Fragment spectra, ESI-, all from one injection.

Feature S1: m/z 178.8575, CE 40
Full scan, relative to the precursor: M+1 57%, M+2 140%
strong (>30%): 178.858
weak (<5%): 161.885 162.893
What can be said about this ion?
Likely inorganic or metal-containing ion. This scan alone may not settle the call. RT 0.5 min.

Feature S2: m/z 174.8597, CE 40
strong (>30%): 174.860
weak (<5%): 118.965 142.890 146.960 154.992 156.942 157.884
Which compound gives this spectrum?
Likely inorganic or metal-containing ion. RT 0.5 min.

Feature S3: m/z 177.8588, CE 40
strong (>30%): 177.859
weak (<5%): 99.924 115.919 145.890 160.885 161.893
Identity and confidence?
Likely inorganic or metal-containing ion. RT 0.5 min.

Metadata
Species: Mus musculus
Mass spectrometer: Thermo Q Exactive Plus Orbitrap
Run details: treatment: transverse aortic constriction; genotype: cardiomyocyte-specific Fgf21 knockout (aMHC-Cre); time: 8 weeks post-surgery; method: negative ion mode, reversed phase C18; material: heart; chromatography: Reversed phase; ACQUITY UPLC CSH C18 (100 x 2.1mm,1.7um)
Title: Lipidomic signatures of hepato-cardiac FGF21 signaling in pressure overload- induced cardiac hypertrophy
